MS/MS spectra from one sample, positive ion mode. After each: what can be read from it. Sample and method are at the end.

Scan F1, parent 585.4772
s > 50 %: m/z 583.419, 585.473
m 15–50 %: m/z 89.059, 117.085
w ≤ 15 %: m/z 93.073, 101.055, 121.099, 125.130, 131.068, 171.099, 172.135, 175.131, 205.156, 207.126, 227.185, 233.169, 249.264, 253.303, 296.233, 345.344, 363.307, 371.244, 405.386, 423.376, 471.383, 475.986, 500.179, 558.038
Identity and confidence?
Best ion formula, uncertain: C36H66NaO4+. Another ion of the same compound would help confirm this. Retention 8.9 min.

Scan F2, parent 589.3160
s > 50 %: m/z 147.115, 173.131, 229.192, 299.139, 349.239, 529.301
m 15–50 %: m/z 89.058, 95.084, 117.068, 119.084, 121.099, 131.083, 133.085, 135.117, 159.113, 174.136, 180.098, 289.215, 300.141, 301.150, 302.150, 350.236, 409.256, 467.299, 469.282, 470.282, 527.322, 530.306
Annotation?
Best ion formula, uncertain: C29H49O12+. Another ion of the same compound would help confirm this. (p = 0.51). Retention 6.0 min.
Peak formulas, by exact mass: 529.301 C27H45O10+ | 527.322 C28H47O9+ | 467.299 C26H43O7+ | 409.256 C23H37O6+ | 301.150 C11H25O9+ | 299.139 C22H19O+ | 289.215 C19H29O2+ | 229.192 C17H25+ | 173.131 C13H17+ | 147.115 C11H15+ | 135.117 C10H15+ | 133.085 C6H13O3+ | 131.083 C10H11+ | 121.099 C9H13+ | 119.084 C9H11+ | 117.068 C9H9+ | 95.084 C7H11+ | 89.058 C4H9O2+

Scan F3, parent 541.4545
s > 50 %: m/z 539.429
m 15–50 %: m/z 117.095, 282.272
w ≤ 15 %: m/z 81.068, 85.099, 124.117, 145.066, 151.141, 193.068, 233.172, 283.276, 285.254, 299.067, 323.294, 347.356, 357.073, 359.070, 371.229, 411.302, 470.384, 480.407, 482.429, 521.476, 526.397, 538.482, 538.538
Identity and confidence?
Best ion formula, uncertain: C34H62NaO3+. Another ion of the same compound would help confirm this. Much of the strong signal is not assigned to this ion. Retention 8.9 min.

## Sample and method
Species: Homo sapiens
Mass spectrometer: maXis impact HD
Sample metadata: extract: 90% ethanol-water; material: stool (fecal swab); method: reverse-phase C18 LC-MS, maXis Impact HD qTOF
Data set: American Gut Phase 1 - Metabolomics
Accession: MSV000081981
